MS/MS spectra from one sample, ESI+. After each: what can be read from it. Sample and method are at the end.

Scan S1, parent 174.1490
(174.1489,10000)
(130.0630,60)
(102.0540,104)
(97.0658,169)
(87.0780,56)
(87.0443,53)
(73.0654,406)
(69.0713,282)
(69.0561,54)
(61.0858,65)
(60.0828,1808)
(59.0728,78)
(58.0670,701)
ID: Best ion formula, uncertain: C9H20NO2+. This spectrum alone may not be enough to confirm it. Eluted at 0.4 min.

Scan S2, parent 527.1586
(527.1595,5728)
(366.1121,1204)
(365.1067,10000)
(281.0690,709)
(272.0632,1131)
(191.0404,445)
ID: Ion C18H32NaO16+, likely [M+Na]+ of C18H32O16; structure open. Class: Organooxygen compounds. Eluted at 0.5 min.
Candidates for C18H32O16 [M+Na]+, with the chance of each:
  Melezitose, OCC1OC(OC2C(O)C(CO)OC2(CO)OC2OC(CO)C(O)C(O)C2O)C(O)C(O)C1O (32%)
  not listed (68%)

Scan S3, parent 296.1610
(296.1607,10000) = precursor
(278.1518,533)
(204.1126,237)
(186.1013,156)
(175.1112,174)
(174.1046,310)
(163.1053,789)
(162.1025,7139) = C9H12N3+
(161.0959,490) = C11H13O+
(147.0804,328) = C10H11O+
ID: Ion C14H22N3O4+, likely [M+H]+ of C14H21N3O4; structure open. Eluted at 3.0 min.
Candidates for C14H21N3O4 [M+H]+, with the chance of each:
  Cc1cc2nc(N)n(CC(O)C(O)C(O)CO)c2cc1C (in silico) (19%)
  not listed (81%)

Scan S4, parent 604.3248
(309.1000,1055) = C12H21O7S+
(308.0913,10000)
(291.0603,710) = C13H11N2O6+
(233.0581,2695)
(180.0527,931)
(179.1451,1743)
(179.0499,9282) = C13H7O+
(162.1376,705)
(162.0205,3728)
(161.1313,2363)
(144.0126,812)
(130.0493,953) = C5H8NO3+
(121.1018,903) = C9H13+
(95.0856,806) = C7H11+
ID: Best ion formula, uncertain: C28H50N3O9S+. Eluted at 5.3 min.

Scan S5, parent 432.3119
(432.3111,10000) = precursor
(415.2835,629) = C26H39O4+
(397.2750,1094) = C26H37O3+
(175.0742,1726) = C11H11O2+
(173.0601,629) = C11H9O2+
(163.0752,1740) = C10H11O2+
(161.0587,1552) = C10H9O2+
(151.0762,593) = C9H11O2+
(150.0612,561)
(149.0600,6055) = C9H9O2+
(147.0416,792)
(137.0584,898)
(131.0478,685)
(123.0436,597) = C7H7O2+
ID: Best ion formula, uncertain: C26H42NO4+. Eluted at 5.7 min.

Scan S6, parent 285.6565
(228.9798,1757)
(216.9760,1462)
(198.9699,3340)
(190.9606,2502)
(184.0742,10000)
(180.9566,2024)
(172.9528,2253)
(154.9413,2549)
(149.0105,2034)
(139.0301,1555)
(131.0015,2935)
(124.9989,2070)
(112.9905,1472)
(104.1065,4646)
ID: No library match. Formula: undetermined. Eluted at 7.0 min.

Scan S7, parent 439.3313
(439.3279,620) = precursor
(177.1020,2876) = C10H13N2O+
(160.0758,10000) = C10H10NO+
(159.0903,3328)
(132.0806,545) = C9H10N+
(130.0639,1266)
ID: Tentatively the lipid FA 18:2 amide of serotonin (C28H42N2O2, [M+H]+). Eluted at 8.7 min.

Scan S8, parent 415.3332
(415.3341,380) = precursor
(397.3235,468)
(338.2118,482)
(337.2073,923)
(319.1918,465)
(178.1025,361)
(177.1015,2878) = C10H13N2O+
(161.0815,947)
(160.0761,10000) = C10H10NO+
(159.0918,5386) = C10H11N2+
(148.0748,496) = C9H10NO+
(132.0818,1215)
(132.0428,630)
(130.0650,747) = C9H8N+
ID: Tentatively C16 0 N-Acyl Serotonin, CCCCCCCCCCCCCCCC(=O)NCCc1c[nH]c2ccc(O)cc12 or a related isomer (C26H42N2O2, [M+H]+). Class: Indoles and derivatives. Eluted at 9.0 min.
Candidates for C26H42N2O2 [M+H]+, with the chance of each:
  C16 0 N-Acyl Serotonin, CCCCCCCCCCCCCCCC(=O)NCCc1c[nH]c2ccc(O)cc12 (54%)
  N-[2-(1-hydroxyindol-3-yl)ethyl]hexadecanamide, CCCCCCCCCCCCCCCC(=O)NCCc1cn(O)c2ccccc12 (6%)
  not listed (40%)

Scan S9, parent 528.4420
(528.4364,884) = precursor
(511.4309,1021)
(366.3740,712) = C24H48NO+
(175.0844,1746)
(159.0619,1198)
(158.0594,10000) = C10H8NO+
(154.0857,3359) = C8H12NO2+
(147.0648,512)
(146.0609,3428)
(138.0624,435)
(137.0595,8779) = C8H9O2+
(130.0650,1107) = C9H8N+
(119.0481,431) = C8H7O+
(95.0846,463) = C7H11+
ID: Best ion formula, uncertain: C34H58NO3+. Eluted at 10.2 min.

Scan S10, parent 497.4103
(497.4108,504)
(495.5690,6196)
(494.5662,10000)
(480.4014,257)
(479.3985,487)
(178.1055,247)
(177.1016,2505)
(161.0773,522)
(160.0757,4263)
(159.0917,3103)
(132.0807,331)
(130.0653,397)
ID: Ion C32H53N2O2+, likely [M+H]+ of C32H52N2O2; structure open. Much of the strong signal is not assigned to this ion. Eluted at 10.2 min.

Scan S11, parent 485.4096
(485.4140,652) = precursor
(482.5310,634)
(468.4051,1031) = C31H52N2O+•
(467.4024,1145)
(178.1065,729)
(177.1019,4778) = C10H13N2O+
(161.0795,1321)
(160.0752,10000) = C10H10NO+
(159.0921,6299) = C10H11N2+
(148.0776,652)
(138.0911,919) = C8H12NO+
(132.0817,955)
(130.0652,873) = C9H8N+
(121.0645,3103) = C8H9O+
ID: [M+H]+ of C31H52N2O2; probably N-[2-(5-hydroxy-1H-indol-3-yl)ethyl]henicosanamide, CCCCCCCCCCCCCCCCCCCCC(=O)NCCc1c[nH]c2ccc(O)cc12 or a near isomer. Eluted at 10.3 min.
Candidates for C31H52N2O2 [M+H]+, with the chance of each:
  N-[2-(5-hydroxy-1H-indol-3-yl)ethyl]henicosanamide, CCCCCCCCCCCCCCCCCCCCC(=O)NCCc1c[nH]c2ccc(O)cc12 (75%)
  not listed (25%)

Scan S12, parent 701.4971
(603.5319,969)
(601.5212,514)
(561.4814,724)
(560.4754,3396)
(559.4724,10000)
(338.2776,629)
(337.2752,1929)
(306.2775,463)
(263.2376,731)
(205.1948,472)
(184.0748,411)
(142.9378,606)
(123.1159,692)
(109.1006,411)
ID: Best ion formula, uncertain: C38H71NO8P+. Eluted at 10.4 min.

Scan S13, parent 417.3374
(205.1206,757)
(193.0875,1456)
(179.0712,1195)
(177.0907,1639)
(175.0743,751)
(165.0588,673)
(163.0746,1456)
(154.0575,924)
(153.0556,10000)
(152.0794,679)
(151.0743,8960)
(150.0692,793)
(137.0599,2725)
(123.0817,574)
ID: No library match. Formula: undetermined. Small ions: 137.0599 C8H9O2+. Eluted at 10.5 min.

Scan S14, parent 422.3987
(422.4012,10000) = precursor
(406.3979,1222)
(405.3983,2480)
(349.3260,1238)
(348.3267,5562) = C23H42NO+
(325.3299,1814)
(324.3261,4092) = C21H42NO+
(307.3149,639)
(306.3140,2020) = C21H40N+
(170.1172,2206) = C9H16NO2+
(153.1154,854)
(152.1082,1066)
(139.1130,801)
(96.0442,4160) = C5H6NO+
ID: Best ion formula, uncertain: C27H52NO2+. Eluted at 10.5 min.

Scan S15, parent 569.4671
(552.4615,504)
(551.4556,1384) = C36H59N2O2+
(407.4076,387)
(406.4054,1371) = C27H52NO+
(378.3811,254)
(377.3776,621) = C26H49O+
(176.0874,347)
(175.0857,2520) = C10H11N2O+
(159.0634,1455)
(158.0602,10000) = C10H8NO+
(157.0755,247)
(147.0631,557)
(146.0596,4478) = C9H8NO+
(130.0646,991) = C9H8N+
ID: Best ion formula, uncertain: C36H61N2O3+. Eluted at 10.5 min.

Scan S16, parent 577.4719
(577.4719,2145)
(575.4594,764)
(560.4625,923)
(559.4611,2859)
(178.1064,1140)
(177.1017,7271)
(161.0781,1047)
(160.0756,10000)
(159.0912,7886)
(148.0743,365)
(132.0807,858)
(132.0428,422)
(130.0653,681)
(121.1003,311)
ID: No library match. Formula: undetermined. Mass differences fit H2O to 559.4611. Small ions: 159.0912 C10H11N2+, 132.0807 C9H10N+, 130.0653 C9H8N+. Eluted at 10.9 min.

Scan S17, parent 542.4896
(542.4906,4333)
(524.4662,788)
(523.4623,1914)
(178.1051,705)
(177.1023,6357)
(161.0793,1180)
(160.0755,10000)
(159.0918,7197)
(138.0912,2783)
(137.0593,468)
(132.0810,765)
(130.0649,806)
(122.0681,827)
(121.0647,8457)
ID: Composition C34H65NNaO2+; not identified further. Another ion of the same compound would help confirm this. Eluted at 11.4 min.

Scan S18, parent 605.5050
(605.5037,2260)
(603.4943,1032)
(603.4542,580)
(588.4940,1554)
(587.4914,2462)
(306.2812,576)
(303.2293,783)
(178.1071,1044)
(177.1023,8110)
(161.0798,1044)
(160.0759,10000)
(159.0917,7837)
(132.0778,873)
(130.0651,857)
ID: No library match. Formula: undetermined. Small ions: 159.0917 C10H11N2+, 130.0651 C9H8N+. Eluted at 11.4 min.

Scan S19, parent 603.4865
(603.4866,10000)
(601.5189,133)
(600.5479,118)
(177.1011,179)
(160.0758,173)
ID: Composition C38H64N2NaO2+; not identified further. Another ion of the same compound would help confirm this. Eluted at 11.5 min.

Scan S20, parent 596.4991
(596.5005,1935) = precursor
(447.4606,345)
(310.3135,229)
(157.0264,755) = C8H6NaO2+
(154.0865,5156) = C8H12NO2+
(152.0700,720) = C8H10NO2+
(137.0593,10000) = C8H9O2+
(119.0480,250)
ID: Tentatively CCCCCCCCCCCCCCCCCCCCCCCCCCCCC(=O)NCCc1ccc(O)c(O)c1 or a related isomer (C37H67NO3, [M+Na]+). Class: Phenols. Another ion of the same compound would help confirm this. Eluted at 11.9 min.

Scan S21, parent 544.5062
(544.5086,6606) = precursor
(139.0921,348)
(138.0908,3977) = C8H12NO+
(122.0696,630)
(121.0644,10000) = C8H9O+
(103.0548,206)
ID: Tentatively N-[2-(4-hydroxyphenyl)ethyl]octacosanamide, CCCCCCCCCCCCCCCCCCCCCCCCCCCC(=O)NCCc1ccc(O)cc1 or a related isomer (C36H65NO2, [M+H]+). Class: Phenols. Eluted at 12.0 min.
Candidates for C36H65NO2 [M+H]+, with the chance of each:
  N-[2-(4-hydroxyphenyl)ethyl]octacosanamide, CCCCCCCCCCCCCCCCCCCCCCCCCCCC(=O)NCCc1ccc(O)cc1 (56%)
  not listed (44%)

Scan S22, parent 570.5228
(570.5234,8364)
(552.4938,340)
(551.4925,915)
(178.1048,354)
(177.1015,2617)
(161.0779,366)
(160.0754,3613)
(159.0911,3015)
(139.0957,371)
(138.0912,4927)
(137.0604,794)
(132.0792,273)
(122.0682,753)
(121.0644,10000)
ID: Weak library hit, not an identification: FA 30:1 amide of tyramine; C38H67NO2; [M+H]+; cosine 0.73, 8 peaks. Formula candidates: C38H68NO2+ 0.22; C33H68N3O4+ 0.20. Small ions: 159.0911 C10H11N2+, 138.0912 C8H12NO+. Eluted at 12.0 min.

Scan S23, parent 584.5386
(584.5403,8604) = precursor
(582.3657,291)
(581.2747,226)
(178.1050,317)
(177.1018,1835)
(160.0746,1959) = C10H10NO+
(159.0912,981)
(154.0878,359)
(139.0941,391)
(138.0910,4836) = C8H12NO+
(137.0599,671) = C8H9O2+
(136.0763,268)
(122.0680,951)
(121.0646,10000) = C8H9O+
ID: Best ion formula, uncertain: C39H70NO2+. This scan alone may not settle the call. Eluted at 12.3 min.

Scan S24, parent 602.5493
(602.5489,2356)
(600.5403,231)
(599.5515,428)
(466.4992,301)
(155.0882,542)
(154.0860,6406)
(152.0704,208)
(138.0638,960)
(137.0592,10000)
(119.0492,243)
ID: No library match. Formula candidates: C39H72NO3+ 0.58. If C39H72NO3+: main product ions: 154.0860 C8H12NO2+, 137.0592 C8H9O2+. Eluted at 12.8 min.

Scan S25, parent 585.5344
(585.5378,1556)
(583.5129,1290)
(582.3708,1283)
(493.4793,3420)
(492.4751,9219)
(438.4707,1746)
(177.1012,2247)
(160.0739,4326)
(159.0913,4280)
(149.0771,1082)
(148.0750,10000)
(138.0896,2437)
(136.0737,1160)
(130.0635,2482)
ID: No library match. Formula: undetermined. Small ions: 159.0913 C10H11N2+. Eluted at 12.9 min.

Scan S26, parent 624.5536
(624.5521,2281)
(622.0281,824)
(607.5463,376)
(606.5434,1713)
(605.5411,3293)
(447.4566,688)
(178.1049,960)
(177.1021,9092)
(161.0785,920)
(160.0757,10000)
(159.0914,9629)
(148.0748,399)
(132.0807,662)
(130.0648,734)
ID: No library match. Formula: undetermined. Mass differences fit H2O to 606.5434. Small ions: 159.0914 C10H11N2+, 132.0807 C9H10N+, 130.0648 C9H8N+. Eluted at 13.0 min.

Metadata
Source given for the study: food metagenome
Mass spectrometer: maXis
Material: Amaranth_Flakes
Method: C18 reverse phase UHPLC, ESI positive, Bruker maXis impact HD
Extract: ethanol-water (19:1)
Setting: solid material, frozen
Food category: food_source_plant
Title: GFOP - Food - Beverage - Data set 1
MassIVE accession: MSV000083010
